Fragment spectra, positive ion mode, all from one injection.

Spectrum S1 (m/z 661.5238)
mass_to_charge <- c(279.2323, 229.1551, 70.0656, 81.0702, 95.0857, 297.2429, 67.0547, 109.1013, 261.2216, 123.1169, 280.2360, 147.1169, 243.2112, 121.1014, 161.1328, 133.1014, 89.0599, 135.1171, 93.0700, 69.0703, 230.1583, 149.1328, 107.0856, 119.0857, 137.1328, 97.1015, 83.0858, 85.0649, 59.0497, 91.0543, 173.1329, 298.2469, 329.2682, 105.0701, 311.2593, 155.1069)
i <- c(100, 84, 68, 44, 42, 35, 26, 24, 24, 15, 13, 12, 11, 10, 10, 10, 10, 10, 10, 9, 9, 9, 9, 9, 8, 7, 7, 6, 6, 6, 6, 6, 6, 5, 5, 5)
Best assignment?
Small ions: 173.1329 C13H17+, 161.1328 C12H17+, 149.1328 C11H17+, 147.1169 C11H15+, 137.1328 C10H17+, 123.1169 C9H15+, 119.0857 C9H11+, 109.1013 C8H13+, 107.0856 C8H11+, 105.0701 C8H9+, 97.1015 C7H13+, 95.0857 C7H11+, 93.0700 C7H9+, 91.0543 C7H7+, 89.0599 C4H9O2+, 85.0649 C5H9O+, 83.0858 C6H11+, 81.0702 C6H9+, 70.0656 C4H8N+, 69.0703 C5H9+, 67.0547 C5H7+, 59.0497 C3H7O+. Possible markers: 70.0656 (proline immonium). Observed at 313 s.

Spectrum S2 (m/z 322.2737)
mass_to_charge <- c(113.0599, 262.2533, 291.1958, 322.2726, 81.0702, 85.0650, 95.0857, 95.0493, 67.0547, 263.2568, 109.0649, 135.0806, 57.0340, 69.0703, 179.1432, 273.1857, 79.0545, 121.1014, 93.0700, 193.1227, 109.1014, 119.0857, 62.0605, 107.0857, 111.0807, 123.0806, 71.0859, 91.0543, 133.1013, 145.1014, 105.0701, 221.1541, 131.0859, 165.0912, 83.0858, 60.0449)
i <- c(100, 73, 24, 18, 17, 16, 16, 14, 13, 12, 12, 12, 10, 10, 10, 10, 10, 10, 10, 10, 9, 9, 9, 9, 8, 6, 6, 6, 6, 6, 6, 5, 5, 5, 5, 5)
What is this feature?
Tentative composition C20H36NO2+. Observed at 318 s.
Peak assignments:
- 57.0340 = C3H5O+
- 60.0449 = C2H6NO+
- 62.0605 = C2H8NO+
- 67.0547 = C5H7+
- 69.0703 = C5H9+
- 71.0859 = C5H11+
- 79.0545 = C6H7+
- 81.0702 = C6H9+
- 83.0858 = C6H11+
- 85.0650 = C5H9O+
- 91.0543 = C7H7+
- 93.0700 = C7H9+
- 95.0493 = C6H7O+
- 95.0857 = C7H11+
- 105.0701 = C8H9+
- 107.0857 = C8H11+
- 109.0649 = C7H9O+
- 109.1014 = C8H13+
- 111.0807 = C7H11O+
- 113.0599 = C6H9O2+
- 119.0857 = C9H11+
- 123.0806 = C8H11O+
- 131.0859 = C10H11+
- 135.0806 = C9H11O+
- 145.1014 = C11H13+
- 165.0912 = C10H13O2+
- 179.1432 = C12H19O+
- 193.1227 = C12H17O2+
- 221.1541 = C14H21O2+
- 262.2533 = C18H32N+
- 322.2726 = C20H36NO2+ (precursor)

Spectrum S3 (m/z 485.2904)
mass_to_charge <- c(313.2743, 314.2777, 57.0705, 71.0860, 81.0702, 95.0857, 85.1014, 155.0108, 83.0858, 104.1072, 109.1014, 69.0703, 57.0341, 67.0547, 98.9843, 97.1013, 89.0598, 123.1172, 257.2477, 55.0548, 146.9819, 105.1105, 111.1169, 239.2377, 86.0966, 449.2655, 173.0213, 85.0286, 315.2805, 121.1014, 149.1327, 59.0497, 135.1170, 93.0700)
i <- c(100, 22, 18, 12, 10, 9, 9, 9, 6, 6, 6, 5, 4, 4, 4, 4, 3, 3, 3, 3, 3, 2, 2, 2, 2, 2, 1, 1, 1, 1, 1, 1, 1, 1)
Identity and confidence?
A weak lead: LPG 16:0, C22H45O9P, [M+H]+. Observed at 312 s.
Peak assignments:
- 57.0341 = C3H5O+
- 57.0705 = C4H9+
- 69.0703 = C5H9+
- 71.0860 = C5H11+
- 81.0702 = C6H9+
- 83.0858 = C6H11+
- 85.1014 = C6H13+
- 95.0857 = C7H11+
- 109.1014 = C8H13+
- 155.0108 = C3H8O5P+
- 313.2743 = C19H37O3+

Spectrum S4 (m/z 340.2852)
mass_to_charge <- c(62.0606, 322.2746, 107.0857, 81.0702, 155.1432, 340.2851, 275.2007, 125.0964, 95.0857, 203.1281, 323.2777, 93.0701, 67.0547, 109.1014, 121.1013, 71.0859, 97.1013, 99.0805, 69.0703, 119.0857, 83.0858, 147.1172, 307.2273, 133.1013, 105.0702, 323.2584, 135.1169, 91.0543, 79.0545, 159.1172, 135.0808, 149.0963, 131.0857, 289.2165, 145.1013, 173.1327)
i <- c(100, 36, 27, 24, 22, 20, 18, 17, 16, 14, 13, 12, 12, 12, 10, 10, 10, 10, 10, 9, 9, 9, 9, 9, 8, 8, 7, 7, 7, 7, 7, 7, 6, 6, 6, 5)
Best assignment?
C20H38NO3+; most likely C20H37NO3 as [M+H]+. No structure assigned. Observed at 298 s.
Peak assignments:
- 62.0606 = C2H8NO+
- 67.0547 = C5H7+
- 69.0703 = C5H9+
- 71.0859 = C5H11+
- 79.0545 = C6H7+
- 81.0702 = C6H9+
- 83.0858 = C6H11+
- 91.0543 = C7H7+
- 93.0701 = C7H9+
- 95.0857 = C7H11+
- 97.1013 = C7H13+
- 99.0805 = C6H11O+
- 105.0702 = C8H9+
- 107.0857 = C8H11+
- 109.1014 = C8H13+
- 119.0857 = C9H11+
- 125.0964 = C8H13O+
- 131.0857 = C10H11+
- 135.0808 = C9H11O+
- 145.1013 = C11H13+
- 147.1172 = C11H15+
- 149.0963 = C10H13O+
- 155.1432 = C10H19O+
- 159.1172 = C12H15+
- 173.1327 = C13H17+
- 322.2746 = C20H36NO2+
- 323.2584 = C20H35O3+
- 340.2851 = C20H38NO3+ (precursor)

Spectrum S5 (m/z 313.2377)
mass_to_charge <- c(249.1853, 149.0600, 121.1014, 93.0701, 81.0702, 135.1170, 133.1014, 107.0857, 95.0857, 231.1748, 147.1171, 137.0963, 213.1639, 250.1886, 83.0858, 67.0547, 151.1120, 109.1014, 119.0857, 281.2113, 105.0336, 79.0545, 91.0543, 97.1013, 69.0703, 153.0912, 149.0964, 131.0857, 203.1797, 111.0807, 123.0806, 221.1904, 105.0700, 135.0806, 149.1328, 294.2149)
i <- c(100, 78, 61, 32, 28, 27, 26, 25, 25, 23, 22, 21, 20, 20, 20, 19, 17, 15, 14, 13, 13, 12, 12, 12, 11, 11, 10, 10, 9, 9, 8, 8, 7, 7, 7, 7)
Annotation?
[M+H]+ of C18H32O4; a weak lead is dimethyl (E)-hexadec-7-enedioate, COC(=O)CCCCCC=CCCCCCCCC(=O)OC or something close to it. Observed at 303 s.
Ranked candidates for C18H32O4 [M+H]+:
- 0.35 dimethyl (E)-hexadec-7-enedioate, COC(=O)CCCCCC=CCCCCCCCC(=O)OC
- 0.65 something else
Peak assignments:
- 67.0547 = C5H7+
- 69.0703 = C5H9+
- 79.0545 = C6H7+
- 81.0702 = C6H9+
- 83.0858 = C6H11+
- 91.0543 = C7H7+
- 93.0701 = C7H9+
- 95.0857 = C7H11+
- 97.1013 = C7H13+
- 105.0336 = C7H5O+
- 105.0700 = C8H9+
- 107.0857 = C8H11+
- 109.1014 = C8H13+
- 111.0807 = C7H11O+
- 119.0857 = C9H11+
- 123.0806 = C8H11O+
- 131.0857 = C10H11+
- 135.0806 = C9H11O+
- 137.0963 = C9H13O+
- 147.1171 = C11H15+
- 149.0600 = C9H9O2+
- 149.0964 = C10H13O+
- 149.1328 = C11H17+
- 151.1120 = C10H15O+
- 153.0912 = C9H13O2+
- 203.1797 = C15H23+
- 213.1639 = C16H21+
- 221.1904 = C15H25O+
- 231.1748 = C16H23O+
- 249.1853 = C16H25O2+
- 281.2113 = C17H29O3+

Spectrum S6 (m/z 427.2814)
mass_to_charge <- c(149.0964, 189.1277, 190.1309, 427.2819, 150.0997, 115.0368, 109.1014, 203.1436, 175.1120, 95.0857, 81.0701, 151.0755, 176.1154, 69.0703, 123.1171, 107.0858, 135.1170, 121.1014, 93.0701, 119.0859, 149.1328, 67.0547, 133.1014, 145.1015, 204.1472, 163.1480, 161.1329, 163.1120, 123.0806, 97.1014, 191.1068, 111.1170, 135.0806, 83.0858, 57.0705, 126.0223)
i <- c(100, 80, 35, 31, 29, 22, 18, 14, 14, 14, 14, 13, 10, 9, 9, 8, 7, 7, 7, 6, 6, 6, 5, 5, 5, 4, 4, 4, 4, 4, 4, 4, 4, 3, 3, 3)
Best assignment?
[M+Na]+ of C25H40O4; a weak lead is methyl (3alpha)-3-hydroxy-12-oxocholan-24-oate, COC(=O)CCC(C)C1CCC2C3CCC4CC(O)CCC4(C)C3CC(=O)C12C or something close to it. Another ion of the same compound would help confirm this. Observed at 315 s.
Peak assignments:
- 67.0547 = C5H7+
- 69.0703 = C5H9+
- 81.0701 = C6H9+
- 93.0701 = C7H9+
- 95.0857 = C7H11+
- 107.0858 = C8H11+
- 109.1014 = C8H13+
- 115.0368 = C3H8NaO3+
- 119.0859 = C9H11+
- 123.1171 = C9H15+
- 145.1015 = C11H13+
- 149.0964 = C10H13O+
- 149.1328 = C11H17+
- 151.0755 = C9H11O2+
- 161.1329 = C12H17+
- 163.1480 = C12H19+
- 175.1120 = C12H15O+
- 189.1277 = C13H17O+
- 203.1436 = C14H19O+
- 427.2819 = C25H40NaO4+ (precursor)

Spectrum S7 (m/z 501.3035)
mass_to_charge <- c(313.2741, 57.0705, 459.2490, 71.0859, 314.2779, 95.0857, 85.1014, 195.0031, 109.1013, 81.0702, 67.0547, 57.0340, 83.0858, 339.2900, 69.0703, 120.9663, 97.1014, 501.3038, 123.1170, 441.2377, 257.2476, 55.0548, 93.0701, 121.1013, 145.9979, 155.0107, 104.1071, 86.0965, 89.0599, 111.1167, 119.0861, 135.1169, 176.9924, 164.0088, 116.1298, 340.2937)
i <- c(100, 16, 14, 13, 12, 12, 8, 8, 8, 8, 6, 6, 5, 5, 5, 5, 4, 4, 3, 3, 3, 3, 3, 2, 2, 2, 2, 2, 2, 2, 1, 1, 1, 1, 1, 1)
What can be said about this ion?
Small ions: 109.1013 C8H13+, 95.0857 C7H11+, 85.1014 C6H13+, 81.0702 C6H9+, 71.0859 C5H11+, 67.0547 C5H7+, 57.0705 C4H9+, 57.0340 C3H5O+. Ranked ion formulas (unconfirmed): C24H46NaO9+, score 0.13. Observed at 310 s.

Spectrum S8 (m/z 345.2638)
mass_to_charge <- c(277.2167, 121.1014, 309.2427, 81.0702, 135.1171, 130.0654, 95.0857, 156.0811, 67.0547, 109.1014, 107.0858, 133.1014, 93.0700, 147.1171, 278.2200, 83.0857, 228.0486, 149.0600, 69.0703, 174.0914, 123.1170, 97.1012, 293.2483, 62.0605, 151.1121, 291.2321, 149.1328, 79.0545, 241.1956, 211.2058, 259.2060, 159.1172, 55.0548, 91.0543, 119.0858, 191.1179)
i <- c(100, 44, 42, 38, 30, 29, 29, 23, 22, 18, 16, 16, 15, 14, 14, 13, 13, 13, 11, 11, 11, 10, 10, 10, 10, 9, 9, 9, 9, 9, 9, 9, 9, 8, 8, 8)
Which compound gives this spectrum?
A weak lead: FA 18:1;O3 methyl ester, C19H36O5, [M+H]+. Observed at 293 s.
Peak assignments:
- 55.0548 = C4H7+
- 67.0547 = C5H7+
- 69.0703 = C5H9+
- 79.0545 = C6H7+
- 81.0702 = C6H9+
- 83.0857 = C6H11+
- 91.0543 = C7H7+
- 93.0700 = C7H9+
- 95.0857 = C7H11+
- 97.1012 = C7H13+
- 107.0858 = C8H11+
- 109.1014 = C8H13+
- 119.0858 = C9H11+
- 123.1170 = C9H15+
- 147.1171 = C11H15+
- 149.0600 = C9H9O2+
- 149.1328 = C11H17+
- 151.1121 = C10H15O+
- 159.1172 = C12H15+
- 211.2058 = C14H27O+
- 241.1956 = C18H25+
- 259.2060 = C18H27O+
- 277.2167 = C18H29O2+
- 291.2321 = C19H31O2+
- 309.2427 = C19H33O3+

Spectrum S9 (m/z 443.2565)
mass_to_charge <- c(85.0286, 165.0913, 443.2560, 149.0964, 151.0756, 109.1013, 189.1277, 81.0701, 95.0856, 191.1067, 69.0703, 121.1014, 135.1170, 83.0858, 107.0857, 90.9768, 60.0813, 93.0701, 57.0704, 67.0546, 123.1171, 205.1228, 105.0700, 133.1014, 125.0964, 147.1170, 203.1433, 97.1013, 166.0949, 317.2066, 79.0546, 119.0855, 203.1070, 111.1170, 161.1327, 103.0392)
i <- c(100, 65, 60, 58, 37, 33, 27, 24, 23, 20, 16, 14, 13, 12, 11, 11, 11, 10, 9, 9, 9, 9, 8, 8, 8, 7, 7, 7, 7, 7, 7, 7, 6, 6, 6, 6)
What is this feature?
[M+K]+ of C25H40O4; probably methyl (3alpha)-3-hydroxy-12-oxocholan-24-oate, COC(=O)CCC(C)C1CCC2C3CCC4CC(O)CCC4(C)C3CC(=O)C12C or a near isomer. Another ion of the same compound would help confirm this. Observed at 319 s.
Peak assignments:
- 57.0704 = C4H9+
- 67.0546 = C5H7+
- 69.0703 = C5H9+
- 79.0546 = C6H7+
- 81.0701 = C6H9+
- 83.0858 = C6H11+
- 85.0286 = C4H5O2+
- 93.0701 = C7H9+
- 95.0856 = C7H11+
- 97.1013 = C7H13+
- 103.0392 = C4H7O3+
- 105.0700 = C8H9+
- 107.0857 = C8H11+
- 109.1013 = C8H13+
- 111.1170 = C8H15+
- 119.0855 = C9H11+
- 123.1171 = C9H15+
- 125.0964 = C8H13O+
- 147.1170 = C11H15+
- 149.0964 = C10H13O+
- 151.0756 = C9H11O2+
- 161.1327 = C12H17+
- 165.0913 = C10H13O2+
- 189.1277 = C13H17O+
- 191.1067 = C12H15O2+
- 203.1070 = C13H15O2+
- 203.1433 = C14H19O+
- 205.1228 = C13H17O2+
- 443.2560 = C25H40KO4+ (precursor)

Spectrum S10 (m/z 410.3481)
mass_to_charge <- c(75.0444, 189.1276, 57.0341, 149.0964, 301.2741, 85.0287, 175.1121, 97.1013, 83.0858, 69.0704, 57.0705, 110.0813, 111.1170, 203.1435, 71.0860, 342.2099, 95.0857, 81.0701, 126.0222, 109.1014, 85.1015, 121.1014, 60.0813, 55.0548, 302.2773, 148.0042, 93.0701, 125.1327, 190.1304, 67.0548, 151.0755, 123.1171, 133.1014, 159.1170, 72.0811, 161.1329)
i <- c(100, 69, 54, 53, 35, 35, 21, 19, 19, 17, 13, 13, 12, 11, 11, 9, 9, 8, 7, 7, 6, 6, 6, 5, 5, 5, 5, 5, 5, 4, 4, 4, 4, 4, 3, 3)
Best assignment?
[M+NH4]+ of C21H44O6; a weak lead is 3-[2-[2-(2-dodecoxyethoxy)ethoxy]ethoxy]propane-1,2-diol, CCCCCCCCCCCCOCCOCCOCCOCC(O)CO or something close to it. Observed at 314 s.
Peak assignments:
- 55.0548 = C4H7+
- 57.0341 = C3H5O+
- 57.0705 = C4H9+
- 67.0548 = C5H7+
- 69.0704 = C5H9+
- 71.0860 = C5H11+
- 75.0444 = C3H7O2+
- 81.0701 = C6H9+
- 83.0858 = C6H11+
- 85.0287 = C4H5O2+
- 85.1015 = C6H13+
- 93.0701 = C7H9+
- 95.0857 = C7H11+
- 97.1013 = C7H13+
- 109.1014 = C8H13+
- 111.1170 = C8H15+
- 123.1171 = C9H15+
- 125.1327 = C9H17+
- 149.0964 = C10H13O+
- 151.0755 = C9H11O2+
- 175.1121 = C12H15O+
- 189.1276 = C13H17O+
- 203.1435 = C14H19O+
- 301.2741 = C18H37O3+

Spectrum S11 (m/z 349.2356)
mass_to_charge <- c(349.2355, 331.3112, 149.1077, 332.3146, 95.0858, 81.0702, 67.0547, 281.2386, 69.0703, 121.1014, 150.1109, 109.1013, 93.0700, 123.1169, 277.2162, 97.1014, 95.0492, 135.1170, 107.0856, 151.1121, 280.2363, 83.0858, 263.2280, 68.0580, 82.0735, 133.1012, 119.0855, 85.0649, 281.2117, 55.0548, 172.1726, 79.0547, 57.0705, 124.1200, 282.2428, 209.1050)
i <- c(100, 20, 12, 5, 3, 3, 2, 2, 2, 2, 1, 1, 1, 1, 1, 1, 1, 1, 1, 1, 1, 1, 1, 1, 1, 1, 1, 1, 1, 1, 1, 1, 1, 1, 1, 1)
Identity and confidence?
Tentative composition C19H34NaO4+. This scan alone may not settle the call. Observed at 307 s.

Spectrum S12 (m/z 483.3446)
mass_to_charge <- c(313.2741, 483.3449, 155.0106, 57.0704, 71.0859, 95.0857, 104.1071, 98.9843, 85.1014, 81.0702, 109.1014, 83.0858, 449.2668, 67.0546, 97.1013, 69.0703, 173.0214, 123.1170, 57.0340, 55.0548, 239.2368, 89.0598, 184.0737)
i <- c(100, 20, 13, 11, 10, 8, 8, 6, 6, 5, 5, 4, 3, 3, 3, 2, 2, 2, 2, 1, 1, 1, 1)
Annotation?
Tentative composition C29H48NaO4+. Another ion of the same compound would help confirm this. Observed at 315 s.
Peak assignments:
- 57.0704 = C4H9+
- 71.0859 = C5H11+
- 81.0702 = C6H9+
- 83.0858 = C6H11+
- 85.1014 = C6H13+
- 95.0857 = C7H11+
- 109.1014 = C8H13+
- 313.2741 = C19H37O3+
- 483.3449 = C29H48NaO4+ (precursor)

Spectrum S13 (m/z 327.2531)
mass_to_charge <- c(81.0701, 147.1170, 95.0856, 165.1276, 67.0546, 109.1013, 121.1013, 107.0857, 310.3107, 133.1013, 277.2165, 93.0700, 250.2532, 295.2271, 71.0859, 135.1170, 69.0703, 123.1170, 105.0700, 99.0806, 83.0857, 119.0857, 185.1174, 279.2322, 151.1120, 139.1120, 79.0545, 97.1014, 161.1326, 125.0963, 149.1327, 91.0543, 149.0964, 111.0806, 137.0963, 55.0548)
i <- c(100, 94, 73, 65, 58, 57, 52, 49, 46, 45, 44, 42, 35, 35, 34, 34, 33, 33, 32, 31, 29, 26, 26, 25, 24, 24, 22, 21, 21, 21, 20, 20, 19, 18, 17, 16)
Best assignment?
C19H35O4+; most likely C19H34O4 as [M+H]+. No structure assigned. Observed at 318 s.
Peak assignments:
- 55.0548 = C4H7+
- 67.0546 = C5H7+
- 69.0703 = C5H9+
- 71.0859 = C5H11+
- 79.0545 = C6H7+
- 81.0701 = C6H9+
- 83.0857 = C6H11+
- 91.0543 = C7H7+
- 93.0700 = C7H9+
- 95.0856 = C7H11+
- 97.1014 = C7H13+
- 99.0806 = C6H11O+
- 105.0700 = C8H9+
- 107.0857 = C8H11+
- 109.1013 = C8H13+
- 111.0806 = C7H11O+
- 119.0857 = C9H11+
- 123.1170 = C9H15+
- 125.0963 = C8H13O+
- 137.0963 = C9H13O+
- 139.1120 = C9H15O+
- 147.1170 = C11H15+
- 149.0964 = C10H13O+
- 149.1327 = C11H17+
- 151.1120 = C10H15O+
- 161.1326 = C12H17+
- 165.1276 = C11H17O+
- 185.1174 = C10H17O3+
- 277.2165 = C18H29O2+
- 279.2322 = C18H31O2+
- 295.2271 = C18H31O3+

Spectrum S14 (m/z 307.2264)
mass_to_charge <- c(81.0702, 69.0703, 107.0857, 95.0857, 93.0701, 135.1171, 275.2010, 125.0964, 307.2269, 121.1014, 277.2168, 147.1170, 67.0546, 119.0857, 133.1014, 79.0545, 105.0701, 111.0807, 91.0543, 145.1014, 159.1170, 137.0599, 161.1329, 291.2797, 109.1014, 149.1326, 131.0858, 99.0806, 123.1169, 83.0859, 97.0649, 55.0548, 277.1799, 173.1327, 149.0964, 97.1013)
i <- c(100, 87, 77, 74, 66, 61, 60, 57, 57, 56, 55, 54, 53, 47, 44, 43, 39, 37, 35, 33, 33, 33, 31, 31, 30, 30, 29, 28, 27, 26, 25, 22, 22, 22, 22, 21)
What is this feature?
Tentative composition C19H31O3+. This scan alone may not settle the call. Observed at 298 s.
Peak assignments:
- 55.0548 = C4H7+
- 67.0546 = C5H7+
- 69.0703 = C5H9+
- 79.0545 = C6H7+
- 81.0702 = C6H9+
- 83.0859 = C6H11+
- 91.0543 = C7H7+
- 93.0701 = C7H9+
- 95.0857 = C7H11+
- 97.0649 = C6H9O+
- 97.1013 = C7H13+
- 99.0806 = C6H11O+
- 105.0701 = C8H9+
- 107.0857 = C8H11+
- 109.1014 = C8H13+
- 111.0807 = C7H11O+
- 119.0857 = C9H11+
- 123.1169 = C9H15+
- 125.0964 = C8H13O+
- 131.0858 = C10H11+
- 137.0599 = C8H9O2+
- 145.1014 = C11H13+
- 147.1170 = C11H15+
- 149.0964 = C10H13O+
- 149.1326 = C11H17+
- 159.1170 = C12H15+
- 161.1329 = C12H17+
- 173.1327 = C13H17+
- 275.2010 = C18H27O2+
- 277.1799 = C17H25O3+
- 277.2168 = C18H29O2+
- 307.2269 = C19H31O3+ (precursor)

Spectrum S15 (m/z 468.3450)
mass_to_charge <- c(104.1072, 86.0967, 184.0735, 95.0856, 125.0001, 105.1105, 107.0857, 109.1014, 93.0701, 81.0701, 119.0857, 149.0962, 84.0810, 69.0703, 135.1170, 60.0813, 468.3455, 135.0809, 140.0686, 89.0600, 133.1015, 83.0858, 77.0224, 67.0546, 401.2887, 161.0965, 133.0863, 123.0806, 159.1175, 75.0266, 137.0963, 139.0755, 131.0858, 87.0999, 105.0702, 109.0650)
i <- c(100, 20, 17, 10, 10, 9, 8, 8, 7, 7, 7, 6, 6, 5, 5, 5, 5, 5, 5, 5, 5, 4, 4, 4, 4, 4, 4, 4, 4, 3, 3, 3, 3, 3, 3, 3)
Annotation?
Likely the lipid LPC O-15:0 (C23H50NO6P, [M+H]+). Observed at 298 s.
Peak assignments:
- 60.0813 = C3H10N+
- 67.0546 = C5H7+
- 69.0703 = C5H9+
- 81.0701 = C6H9+
- 83.0858 = C6H11+
- 84.0810 = C5H10N+
- 86.0967 = C5H12N+
- 93.0701 = C7H9+
- 95.0856 = C7H11+
- 104.1072 = C5H14NO+
- 107.0857 = C8H11+
- 109.1014 = C8H13+
- 119.0857 = C9H11+
- 125.0001 = C2H6O4P+
- 135.0809 = C9H11O+
- 149.0962 = C10H13O+
- 184.0735 = C5H15NO4P+
- 468.3455 = C23H51NO6P+ (precursor)

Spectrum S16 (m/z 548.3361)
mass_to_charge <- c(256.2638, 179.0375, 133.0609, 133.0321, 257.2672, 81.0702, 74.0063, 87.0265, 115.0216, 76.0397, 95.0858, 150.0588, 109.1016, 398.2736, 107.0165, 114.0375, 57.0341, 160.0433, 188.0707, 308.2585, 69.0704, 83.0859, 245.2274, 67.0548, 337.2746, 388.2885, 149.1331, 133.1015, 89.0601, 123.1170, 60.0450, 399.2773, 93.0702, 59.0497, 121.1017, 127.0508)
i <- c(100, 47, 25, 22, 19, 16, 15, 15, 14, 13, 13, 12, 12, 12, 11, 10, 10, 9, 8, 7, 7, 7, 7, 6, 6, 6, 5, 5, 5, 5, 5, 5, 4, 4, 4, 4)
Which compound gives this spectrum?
Tentative composition C26H50N3O7S+. Observed at 309 s.
Peak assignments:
- 57.0341 = C3H5O+
- 59.0497 = C3H7O+
- 60.0450 = C2H6NO+
- 67.0548 = C5H7+
- 69.0704 = C5H9+
- 74.0063 = C2H4NS+
- 76.0397 = C2H6NO2+
- 81.0702 = C6H9+
- 83.0859 = C6H11+
- 87.0265 = C4H7S+
- 93.0702 = C7H9+
- 95.0858 = C7H11+
- 107.0165 = C3H7O2S+
- 109.1016 = C8H13+
- 114.0375 = C5H8NS+
- 115.0216 = C5H7OS+
- 123.1170 = C9H15+
- 127.0508 = C5H7N2O2+
- 133.0321 = C5H9O2S+
- 133.0609 = C4H9N2O3+
- 149.1331 = C11H17+
- 150.0588 = C5H12NO2S+
- 160.0433 = C6H10NO2S+
- 179.0375 = C6H11O4S+
- 188.0707 = C11H10NO2+
- 245.2274 = C18H29+
- 256.2638 = C16H34NO+
- 308.2585 = C19H34NO2+
- 337.2746 = C21H37O3+
- 388.2885 = C21H42NO3S+
- 398.2736 = C22H40NO3S+

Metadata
Organism: Mus musculus
Instrument: Q Exactive
Study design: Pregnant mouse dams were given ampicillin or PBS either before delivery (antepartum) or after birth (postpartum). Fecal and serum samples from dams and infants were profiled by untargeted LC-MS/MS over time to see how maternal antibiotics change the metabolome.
This injection: material: feces; method: C18 positive mode DDA Q Exactive
Data set: Maternal Infant Mouse Antibiotics
Accession: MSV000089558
